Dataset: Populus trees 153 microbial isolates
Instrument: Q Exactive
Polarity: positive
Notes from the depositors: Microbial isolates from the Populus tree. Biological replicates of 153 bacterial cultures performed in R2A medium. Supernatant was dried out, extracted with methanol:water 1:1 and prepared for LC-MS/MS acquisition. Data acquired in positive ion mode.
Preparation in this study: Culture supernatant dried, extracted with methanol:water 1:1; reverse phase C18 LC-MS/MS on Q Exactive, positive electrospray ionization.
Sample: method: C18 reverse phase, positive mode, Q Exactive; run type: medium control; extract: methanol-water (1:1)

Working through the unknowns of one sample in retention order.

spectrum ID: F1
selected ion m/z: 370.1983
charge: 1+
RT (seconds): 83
100.0757 <2>
102.0551 <3>
110.0714 <7> (C5H8N3+)
116.0705 <3>
120.0809 <3>
129.1024 <8>
130.0501 <12> (C5H8NO3+)
136.0758 <4> (C8H10NO+)
141.1021 <3>
147.0765 <15> (C5H11N2O3+)
156.0770 <3>
160.0604 <4> (C6H10NO4+)
167.1546 <100> (C10H19N2+)
168.1576 <5>
175.1191 <4>
195.1494 <94> (C11H19N2O+)
196.1527 <5>
197.1289 <5> (C10H17N2O2+)
223.1445 <84> (C12H19N2O2+)
224.1480 <7>
238.1187 <2>
255.1335 <3>
273.1449 <36> (C12H21N2O5+ loss of C5H7NO)
274.1479 <4>
279.1344 <4> (C14H19N2O4+ loss of C3H9NO2)
301.0483 <5>
307.1294 <2>
324.1562 <3>
329.0429 <7>
352.1866 <4>
354.2386 <3>
370.1975 <45> (precursor)
C17H28N3O6+; most likely C17H27N3O6 as [M+H]+. No structure assigned. Estimated probability 0.89.

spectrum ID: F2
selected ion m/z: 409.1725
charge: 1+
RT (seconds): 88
110.0714 <89> (C5H8N3+)
120.0810 <39>
129.1024 <34>
130.0499 <16> (C5H8NO3+)
132.1021 <22> (C6H14NO2+)
136.0759 <19> (C8H10NO+)
136.0871 <11> (C7H10N3+)
138.0663 <11> (C6H8N3O+)
156.0770 <100> (C6H10N3O2+)
164.1074 <24> (C10H14NO+)
166.0865 <10> (C9H12NO2+)
182.1178 <16> (C10H16NO2+)
190.0981 <14> (C10H12N3O+)
192.1021 <12> (C11H14NO2+)
201.1236 <26> (C9H17N2O3+)
212.0919 <16> (C10H14NO4+)
229.1187 <26> (C10H17N2O4+)
234.1241 <75> (C12H16N3O2+)
243.1343 <12> (C11H19N2O4+)
247.1295 <22> (C10H19N2O5+)
249.1713 <42> (C13H21N4O+)
253.1296 <16> (C11H17N4O3+)
262.1037 <13> (C9H16N3O6+)
273.1710 <14> (C15H21N4O+)
277.1661 <15> (C14H21N4O2+)
289.1396 <19> (C12H21N2O6+)
319.1773 <24> (C16H23N4O3+ loss of C2H2O4)
321.1561 <15> (C15H21N4O4+ loss of C3H4O3)
325.1393 <18> (C15H21N2O6+ loss of C3H4N2O)
329.1611 <41> (C17H21N4O3+ loss of CH4O4)
343.1657 <36>
347.1720 <60> (C17H23N4O4+ loss of CH2O3)
365.1828 <19> (C17H25N4O5+ loss of CO2)
391.1607 <11> (C18H23N4O6+ loss of H2O)
391.1870 <10>
409.1731 <66> (precursor)
Tentative composition C18H25N4O7+. Estimated probability 0.57.

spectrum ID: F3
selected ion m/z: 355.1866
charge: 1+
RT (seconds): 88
110.0715 <22>
116.0708 <22> (C5H10NO2+)
120.0808 <10>
122.0716 <8>
129.1024 <23>
130.0863 <6> (C6H12NO2+)
136.0758 <6> (C8H10NO+)
138.1028 <24>
141.1025 <6> (C7H13N2O+)
156.0770 <9>
164.1073 <24> (C10H14NO+)
166.0868 <7> (C9H12NO2+)
170.0814 <6> (C8H12NO3+)
184.0972 <6> (C9H14NO3+)
194.0817 <8> (C10H12NO3+)
194.1178 <5> (C11H16NO2+)
197.0925 <6> (C9H13N2O3+)
210.1129 <8> (C11H16NO3+)
212.1286 <11> (C11H18NO3+)
222.1605 <25>
223.0434 <6>
226.1555 <5>
232.1449 <56>
239.1026 <5> (C11H15N2O4+)
242.1022 <8> (C11H16NO5+)
266.1503 <22>
276.1347 <10>
294.1457 <8>
307.1657 <100> (C16H23N2O4+ loss of CH4O2)
308.1689 <12>
310.0918 <6>
315.0958 <7>
315.2036 <7>
337.1768 <8> (C17H25N2O5+ loss of H2O)
338.1367 <10>
355.1851 <32> (precursor)
Tentative composition C17H27N2O6+. This scan alone may not settle the call. Estimated probability 0.79.

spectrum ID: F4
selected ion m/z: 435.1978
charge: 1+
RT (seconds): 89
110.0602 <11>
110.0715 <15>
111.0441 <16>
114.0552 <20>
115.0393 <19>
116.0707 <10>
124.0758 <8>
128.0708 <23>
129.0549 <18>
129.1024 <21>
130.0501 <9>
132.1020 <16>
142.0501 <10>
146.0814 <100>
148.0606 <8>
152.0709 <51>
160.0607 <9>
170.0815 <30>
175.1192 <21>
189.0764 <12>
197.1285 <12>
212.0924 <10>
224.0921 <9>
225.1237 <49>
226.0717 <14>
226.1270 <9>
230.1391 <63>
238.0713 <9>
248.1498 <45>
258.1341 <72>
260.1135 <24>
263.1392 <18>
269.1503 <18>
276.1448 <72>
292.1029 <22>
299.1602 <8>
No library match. Candidate ion formulas, none certain: C18H31N2O10+ (92% of fragment height). If C18H31N2O10+: main product ions: 299.1602 C14H23N2O5+, 292.1029 C11H18NO8+, 276.1448 C12H22NO6+, 269.1503 C13H21N2O4+, 260.1135 C11H18NO6+, 258.1341 C12H20NO5+, 248.1498 C11H22NO5+, 238.0713 C11H12NO5+, 230.1391 C11H20NO4+, 226.0717 C10H12NO5+, 225.1237 C11H17N2O3+, 224.0921 C11H14NO4+, 212.0924 C10H14NO4+, 197.1285 C10H17N2O2+, 189.0764 C8H13O5+, 170.0815 C8H12NO3+, 160.0607 C6H10NO4+, 152.0709 C8H10NO2+, 148.0606 C5H10NO4+, 146.0814 C6H12NO3+, 142.0501 C6H8NO3+, 132.1020 C6H14NO2+, 130.0501 C5H8NO3+, 129.0549 C6H9O3+, 128.0708 C6H10NO2+, 124.0758 C7H10NO+, 116.0707 C5H10NO2+, 115.0393 C5H7O3+, 114.0552 C5H8NO2+, 111.0441 C6H7O2+, 110.0602 C6H8NO+.

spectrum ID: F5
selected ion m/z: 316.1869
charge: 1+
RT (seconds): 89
116.0707 <100> (C5H10NO2+)
117.0741 <3>
129.1023 <3>
132.1021 <3>
140.0344 <8> (C6H6NO3+)
146.0603 <3>
157.0611 <3>
157.0974 <2>
166.0865 <17> (C9H12NO2+)
173.1287 <69> (C8H17N2O2+)
174.1321 <3>
185.0558 <2>
185.0926 <2>
199.1807 <6> (C11H23N2O+)
201.1236 <13> (C9H17N2O3+)
203.1140 <5>
212.0920 <25> (C10H14NO4+)
213.0955 <2>
224.0557 <7>
242.0663 <3>
250.1077 <5>
262.1076 <4>
270.0612 <27>
271.0645 <3>
280.1183 <6>
298.1302 <4>
299.1226 <2>
Tentatively Leu-Ser-Pro, CC(C)CC(N)C(=O)NC(CO)C(=O)N1CCCC1C(=O)O or a related isomer (C14H25N3O5, [M+H]+). Class: Carboxylic acids and derivatives. Estimated probability 0.51.

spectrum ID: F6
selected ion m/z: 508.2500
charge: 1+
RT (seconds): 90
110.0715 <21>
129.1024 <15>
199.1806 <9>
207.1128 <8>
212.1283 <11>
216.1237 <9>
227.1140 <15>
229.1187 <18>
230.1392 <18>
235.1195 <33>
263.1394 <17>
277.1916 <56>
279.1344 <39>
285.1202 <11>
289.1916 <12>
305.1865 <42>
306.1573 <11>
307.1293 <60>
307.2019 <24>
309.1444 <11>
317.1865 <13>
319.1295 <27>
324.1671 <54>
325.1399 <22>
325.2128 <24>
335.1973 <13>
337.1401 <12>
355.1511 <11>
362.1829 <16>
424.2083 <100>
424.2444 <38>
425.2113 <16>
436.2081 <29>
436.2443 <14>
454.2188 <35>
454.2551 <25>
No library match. No formula scored well. Neutral losses: 3 H2O to 454.2188. By mass alone: 110.0715 C5H8N3+.

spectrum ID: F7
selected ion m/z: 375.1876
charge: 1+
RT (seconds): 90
112.0870 <94> (C5H10N3+)
114.1027 <18> (C5H12N3+)
129.1023 <33>
130.0864 <13> (C6H12NO2+)
134.0449 <10> (C4H8NO4+)
140.1071 <11> (C8H14NO+)
147.1130 <25> (C6H15N2O2+)
153.1025 <8> (C8H13N2O+)
173.1287 <11> (C8H17N2O2+)
189.0760 <9> (C8H13O5+)
191.1545 <10> (C12H19N2+)
192.1384 <38> (C12H18NO+)
197.1286 <9> (C10H17N2O2+)
199.1806 <32> (C11H23N2O+)
209.1651 <15> (C12H21N2O+)
210.1492 <14> (C12H20NO2+)
217.1340 <11> (C13H17N2O+)
225.1238 <12> (C11H17N2O3+)
227.1757 <12> (C12H23N2O2+)
234.1604 <9> (C13H20N3O+)
241.2026 <100> (C12H25N4O+)
242.2061 <9>
245.0958 <17>
251.1870 <52> (C13H23N4O+)
260.1974 <16> (C12H26N3O3+)
261.1451 <8> (C11H21N2O5+)
269.1974 <21> (C13H25N4O2+)
279.1374 <10>
283.1293 <23> (C13H19N2O5+ loss of C2H8N2O2)
285.1924 <17> (C13H25N4O3+ loss of C2H2O4)
295.1769 <24> (C14H23N4O3+ loss of CH4O4)
309.1815 <23>
312.1918 <9>
313.1873 <81> (C14H25N4O4+ loss of CH2O3)
314.1909 <9>
357.1789 <24>
C15H27N4O7+; most likely C15H26N4O7 as [M+H]+. No structure assigned. This scan alone may not settle the call. Estimated probability 0.86.

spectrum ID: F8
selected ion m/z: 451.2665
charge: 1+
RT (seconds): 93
110.0714 <5> (C5H8N3+)
112.0872 <4>
116.0707 <3>
129.1024 <7>
130.0866 <2>
136.0759 <8> (C8H10NO+)
140.0820 <5> (C6H10N3O+)
157.1087 <11> (C6H13N4O+)
158.0924 <3>
171.1131 <2>
175.1192 <13> (C6H15N4O2+)
185.1287 <2>
189.0760 <3>
233.1291 <4> (C13H17N2O2+)
250.1079 <3>
261.1233 <3>
275.1503 <8> (C14H19N4O2+)
279.1345 <2>
286.1291 <2>
289.1512 <7> (C11H21N4O5+)
295.1291 <2>
295.1657 <2>
303.1458 <4>
320.1723 <8> (C15H22N5O3+)
321.1561 <12> (C15H21N4O4+)
338.1828 <100> (C15H24N5O4+)
339.1856 <3>
341.1346 <3>
415.1711 <2>
416.1763 <3>
434.2030 <2>
434.2403 <13> (C21H32N5O5+ loss of NH3)
435.2432 <3>
451.2668 <93> (precursor)
Tentatively Arg-Tyr-Ile, CCC(C)C(NC(=O)C(Cc1ccc(O)cc1)NC(=O)C(N)CCCN=C(N)N)C(=O)O or a related isomer (C21H34N6O5, [M+H]+). Class: Polypeptides. Estimated probability 0.52.
Structure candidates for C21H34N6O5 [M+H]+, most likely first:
- Arg-Tyr-Ile, CCC(C)C(NC(=O)C(Cc1ccc(O)cc1)NC(=O)C(N)CCCN=C(N)N)C(=O)O (5%)
- Arg-Tyr-Leu, CC(C)CC(NC(=O)C(Cc1ccc(O)cc1)NC(=O)C(N)CCCN=C(N)N)C(=O)O (5%)
- none of these (90%)
